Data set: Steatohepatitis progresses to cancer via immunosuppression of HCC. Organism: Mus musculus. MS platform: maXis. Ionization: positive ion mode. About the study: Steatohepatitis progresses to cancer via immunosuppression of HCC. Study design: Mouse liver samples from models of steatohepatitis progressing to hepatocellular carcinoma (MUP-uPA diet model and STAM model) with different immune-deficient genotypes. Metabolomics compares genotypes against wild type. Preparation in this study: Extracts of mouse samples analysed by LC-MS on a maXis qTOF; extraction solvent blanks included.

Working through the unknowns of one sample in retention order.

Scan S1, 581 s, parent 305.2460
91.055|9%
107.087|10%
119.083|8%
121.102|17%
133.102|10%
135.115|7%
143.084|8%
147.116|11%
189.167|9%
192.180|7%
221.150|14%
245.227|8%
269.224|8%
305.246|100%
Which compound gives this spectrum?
Composition C20H33O2+; not identified further.

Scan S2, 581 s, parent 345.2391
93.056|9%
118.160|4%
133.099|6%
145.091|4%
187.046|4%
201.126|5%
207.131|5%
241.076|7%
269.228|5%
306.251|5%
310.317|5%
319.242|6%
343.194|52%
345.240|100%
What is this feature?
Best ion formula, uncertain: C20H34NaO3+. This ion alone may not settle the call.

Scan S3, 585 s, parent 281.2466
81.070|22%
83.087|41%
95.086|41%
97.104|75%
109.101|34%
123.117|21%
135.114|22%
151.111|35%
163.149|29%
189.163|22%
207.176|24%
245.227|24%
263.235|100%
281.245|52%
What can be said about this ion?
Likely the lipid FA 18:2 (C18H32O2, [M+H]+). (p = 0.81).
Fragment ions: 81.070: C6H9+ | 95.086: C7H11+ | 109.101: C8H13+ | 123.117: C9H15+ | 151.111: C10H15O+ | 163.149: C12H19+ | 245.227: C18H29+ (2 H2O lost) | 263.235: C18H31O+ (H2O lost) | 281.245: C18H33O2+ (precursor)

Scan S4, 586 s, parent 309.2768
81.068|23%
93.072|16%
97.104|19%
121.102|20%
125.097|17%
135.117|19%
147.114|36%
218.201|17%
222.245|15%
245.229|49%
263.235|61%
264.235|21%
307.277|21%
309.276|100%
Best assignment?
Likely the lipid FA 18:2 ethyl ester (C20H36O2, [M+H]+).

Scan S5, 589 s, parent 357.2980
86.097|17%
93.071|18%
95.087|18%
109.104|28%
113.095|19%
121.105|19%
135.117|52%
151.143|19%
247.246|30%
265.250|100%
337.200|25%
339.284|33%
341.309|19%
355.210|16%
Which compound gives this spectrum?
By mass alone: 135.117 C10H15+, 93.071 C7H9+, 86.097 C5H12N+. No confident formula. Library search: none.

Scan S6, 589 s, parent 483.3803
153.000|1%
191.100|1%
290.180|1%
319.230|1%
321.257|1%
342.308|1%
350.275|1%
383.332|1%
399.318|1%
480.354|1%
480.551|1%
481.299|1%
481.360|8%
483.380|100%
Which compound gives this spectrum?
Best ion formula, uncertain: C30H52NaO3+. This scan alone may not settle the call.

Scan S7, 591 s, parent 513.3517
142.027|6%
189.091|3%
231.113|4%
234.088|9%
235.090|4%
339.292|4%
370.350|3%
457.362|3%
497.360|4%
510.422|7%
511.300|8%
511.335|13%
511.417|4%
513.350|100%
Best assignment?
Best ion formula, uncertain: C30H50NaO5+. This scan alone may not settle the call.

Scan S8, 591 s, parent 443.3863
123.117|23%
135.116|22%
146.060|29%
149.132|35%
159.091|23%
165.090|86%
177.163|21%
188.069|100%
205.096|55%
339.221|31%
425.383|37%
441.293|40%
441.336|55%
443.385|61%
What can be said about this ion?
Best ion formula, uncertain: C30H51O2+.

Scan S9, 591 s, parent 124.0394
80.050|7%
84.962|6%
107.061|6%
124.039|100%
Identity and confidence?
C6H6NO2+; most likely C6H5NO2 as [M+H]+. No structure assigned.

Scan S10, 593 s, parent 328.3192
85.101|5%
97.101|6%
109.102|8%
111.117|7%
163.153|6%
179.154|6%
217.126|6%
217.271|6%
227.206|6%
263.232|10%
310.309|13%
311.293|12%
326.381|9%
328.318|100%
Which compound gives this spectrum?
Best ion formula, uncertain: C20H42NO2+.

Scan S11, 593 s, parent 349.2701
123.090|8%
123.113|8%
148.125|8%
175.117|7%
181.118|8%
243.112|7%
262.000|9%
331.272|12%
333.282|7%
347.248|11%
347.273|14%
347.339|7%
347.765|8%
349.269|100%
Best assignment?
Best ion formula, uncertain: C22H37O3+. This scan alone may not settle the call.

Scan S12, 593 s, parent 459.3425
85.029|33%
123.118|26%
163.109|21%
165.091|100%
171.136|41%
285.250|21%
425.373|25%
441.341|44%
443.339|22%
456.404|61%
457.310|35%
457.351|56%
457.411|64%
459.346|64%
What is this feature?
Composition C29H47O4+; not identified further. This scan alone may not settle the call. Much of the strong signal is not assigned to this ion.

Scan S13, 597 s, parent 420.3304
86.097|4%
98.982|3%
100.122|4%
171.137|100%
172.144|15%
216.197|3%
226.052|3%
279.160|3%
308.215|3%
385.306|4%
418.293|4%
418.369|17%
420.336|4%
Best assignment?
Likely Triethylene glycol bis(2-ethylhexanoate), CCCCC(CC)C(=O)OCCOCCOCCOC(=O)C(CC)CCCC or a close isomer (C22H42O6, [M+NH4]+). This scan alone may not settle the call. (p = 0.70).
Fragment ions: 171.137: C10H19O2+
Chance of each structure for C22H42O6 [M+NH4]+: Triethylene glycol bis(2-ethylhexanoate), CCCCC(CC)C(=O)OCCOCCOCCOC(=O)C(CC)CCCC 0.27 | none of these 0.73

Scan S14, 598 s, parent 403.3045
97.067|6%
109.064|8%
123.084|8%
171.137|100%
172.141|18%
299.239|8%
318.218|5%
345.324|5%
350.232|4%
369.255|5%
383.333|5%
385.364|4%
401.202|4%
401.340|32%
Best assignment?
C22H43O6+; most likely C22H42O6 as [M+H]+. No structure assigned. (p = 0.73).
Fragment ions: 109.064: C7H9O+ | 171.137: C10H19O2+ | 299.239: C21H31O+
Chance of each structure for C22H42O6 [M+H]+: Triethylene glycol bis(2-ethylhexanoate), CCCCC(CC)C(=O)OCCOCCOCCOC(=O)C(CC)CCCC 0.14 | none of these 0.86

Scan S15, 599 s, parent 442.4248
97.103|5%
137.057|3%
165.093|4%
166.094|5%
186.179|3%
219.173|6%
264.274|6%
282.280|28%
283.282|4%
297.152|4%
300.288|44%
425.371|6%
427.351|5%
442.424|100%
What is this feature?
Best ion formula, uncertain: C27H56NO3+. This scan alone may not settle the call. (p = 0.78).
Fragment ions: 97.103: C7H13+ | 219.173: C15H23O+ | 282.280: C18H36NO+ | 300.288: C18H38NO2+ | 442.424: C27H56NO3+ (precursor)

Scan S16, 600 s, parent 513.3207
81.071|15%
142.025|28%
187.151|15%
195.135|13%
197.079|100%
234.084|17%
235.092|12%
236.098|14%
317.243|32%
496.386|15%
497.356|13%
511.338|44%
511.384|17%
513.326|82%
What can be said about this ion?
By mass alone: 81.071 C6H9+. No confident formula. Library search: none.

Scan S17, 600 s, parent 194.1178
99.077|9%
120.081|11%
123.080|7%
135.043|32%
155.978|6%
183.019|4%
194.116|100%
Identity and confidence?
C11H16NO2+; most likely C11H15NO2 as [M+H]+. No structure assigned. (p = 0.71).
Fragment ions: 120.081: C8H10N+ (C3H6O2 lost) | 123.080: C8H11O+ (C3H5NO lost) | 135.043: C8H7O2+ (C3H9N lost) | 194.116: C11H16NO2+ (precursor)
Chance of each structure for C11H15NO2 [M+H]+: 1,3-Benzodioxolylbutanamine, CCC(N)Cc1ccc2c(c1)OCO2 0.12 | N-(1,3-benzodioxol-5-ylmethyl)propan-2-amine, CC(C)NCc1ccc2c(c1)OCO2 0.03 | none of these 0.85

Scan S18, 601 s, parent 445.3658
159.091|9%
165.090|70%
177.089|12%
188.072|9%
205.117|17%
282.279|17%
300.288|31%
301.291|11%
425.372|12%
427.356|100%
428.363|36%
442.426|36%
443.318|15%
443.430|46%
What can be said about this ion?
Best ion formula, uncertain: C29H49O3+. (p = 0.83).
Fragment ions: 165.090: C10H13O2+ | 177.089: C11H13O2+ | 427.356: C29H47O2+ (H2O lost)

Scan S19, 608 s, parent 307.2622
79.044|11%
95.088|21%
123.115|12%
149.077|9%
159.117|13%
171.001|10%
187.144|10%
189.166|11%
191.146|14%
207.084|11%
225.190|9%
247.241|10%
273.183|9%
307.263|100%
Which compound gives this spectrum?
Composition C20H35O2+; not identified further. This scan alone may not settle the call.

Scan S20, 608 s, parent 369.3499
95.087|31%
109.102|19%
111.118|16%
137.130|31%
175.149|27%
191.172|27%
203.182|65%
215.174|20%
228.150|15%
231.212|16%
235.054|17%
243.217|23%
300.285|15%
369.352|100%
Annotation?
By mass alone: 111.118 C8H15+, 109.102 C8H13+. No confident formula. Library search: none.

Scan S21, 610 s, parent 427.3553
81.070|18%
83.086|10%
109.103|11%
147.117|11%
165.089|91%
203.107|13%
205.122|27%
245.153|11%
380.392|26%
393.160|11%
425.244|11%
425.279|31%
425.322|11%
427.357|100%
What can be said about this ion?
Best ion formula, uncertain: C29H47O2+. Likely class: Prenol lipids. (p = 0.80).
Fragment ions: 81.070: C6H9+ | 83.086: C6H11+ | 147.117: C11H15+ | 165.089: C10H13O2+ | 203.107: C13H15O2+ | 205.122: C13H17O2+ | 245.153: C16H21O2+ | 427.357: C29H47O2+ (precursor)
Chance of each structure for C29H46O2 [M+H]+: CC(C)=CCCC(C)=CCCC(C)CCCC1(C)CCc2c(C)c(O)c(C)c(C)c2O1 0.30 | C=CC(C(C)CCC=C(C)CCCC(C)C)C1(C)CCc2c(C)c(O)c(C)c(C)c2O1 0.06 | Cc1c(C)c2c(c(C)c1O)CCC(C)(CCCC(C)CC=CC(C)C=CCC(C)C)O2 0.04 | CC(C)=CCCC(C)CCCC(C)=CCCC1(C)CCc2c(C)c(O)c(C)c(C)c2O1 (in silico) 0.03 | none of these 0.57

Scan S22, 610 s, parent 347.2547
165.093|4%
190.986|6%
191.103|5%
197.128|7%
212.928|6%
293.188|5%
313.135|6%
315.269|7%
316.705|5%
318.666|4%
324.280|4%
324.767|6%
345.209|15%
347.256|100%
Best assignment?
Best ion formula, uncertain: C20H36NaO3+. This scan alone may not settle the call.

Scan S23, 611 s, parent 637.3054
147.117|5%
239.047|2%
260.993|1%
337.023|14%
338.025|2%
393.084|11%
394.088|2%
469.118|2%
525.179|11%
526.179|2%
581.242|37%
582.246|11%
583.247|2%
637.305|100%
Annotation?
Best ion formula, uncertain: C33H51O8P2+. (p = 0.58).
Fragment ions: 147.117: C11H15+ | 393.084: C15H23O8P2+ | 469.118: C21H27O8P2+ | 525.179: C25H35O8P2+ | 581.242: C29H43O8P2+ (C4H8 lost) | 637.305: C33H51O8P2+ (precursor)

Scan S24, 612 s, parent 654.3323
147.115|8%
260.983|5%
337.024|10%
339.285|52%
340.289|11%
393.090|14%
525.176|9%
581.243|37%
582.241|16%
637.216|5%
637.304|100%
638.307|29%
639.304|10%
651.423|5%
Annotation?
Best ion formula, uncertain: C33H54NO8P2+. (p = 0.66).
Fragment ions: 147.115: C11H15+ | 260.983: C12H7O3P2+ | 339.285: C21H39O3+ | 525.176: C25H35O8P2+ | 581.243: C29H43O8P2+ (C4H11N lost) | 582.241: C28H42NO8P2+ (C5H12 lost) | 637.304: C33H51O8P2+ (NH3 lost)
Chance of each structure for C33H50O8P2 [M+NH4]+: CC(C)(C)c1ccc(OP2(=O)OCC3(CO2)COP(=O)(Oc2ccc(C(C)(C)C)cc2C(C)(C)C)OC3)c(C(C)(C)C)c1 0.27 | CC(C)(C)c1cccc(C(C)(C)C)c1OP1(=O)OCC2(CO1)COP(=O)(Oc1c(C(C)(C)C)cccc1C(C)(C)C)OC2 (in silico) 0.03 | none of these 0.70

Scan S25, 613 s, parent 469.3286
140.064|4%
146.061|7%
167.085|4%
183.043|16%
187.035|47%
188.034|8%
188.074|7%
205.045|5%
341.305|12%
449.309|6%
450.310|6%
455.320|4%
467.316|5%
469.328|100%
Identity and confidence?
Best ion formula, uncertain: C30H45O4+. This scan alone may not settle the call.

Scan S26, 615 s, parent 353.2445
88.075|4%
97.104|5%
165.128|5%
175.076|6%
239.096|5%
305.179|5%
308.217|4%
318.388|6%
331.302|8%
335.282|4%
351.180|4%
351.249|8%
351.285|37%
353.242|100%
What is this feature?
Composition C22H34NaO2+; not identified further. This ion alone may not settle the call.

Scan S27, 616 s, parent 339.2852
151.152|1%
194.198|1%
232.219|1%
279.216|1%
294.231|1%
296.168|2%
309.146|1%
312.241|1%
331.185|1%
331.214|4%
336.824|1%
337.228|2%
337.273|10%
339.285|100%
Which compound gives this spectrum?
Best ion formula, uncertain: C21H39O3+. This scan alone may not settle the call.

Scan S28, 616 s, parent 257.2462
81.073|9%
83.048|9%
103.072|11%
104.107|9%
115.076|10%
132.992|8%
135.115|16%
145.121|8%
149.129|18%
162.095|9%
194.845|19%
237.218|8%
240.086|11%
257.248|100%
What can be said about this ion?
Composition C16H33O2+; not identified further. This scan alone may not settle the call.

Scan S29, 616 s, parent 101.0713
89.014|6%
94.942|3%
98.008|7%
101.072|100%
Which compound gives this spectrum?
Best ion formula, uncertain: C4H9N2O+.
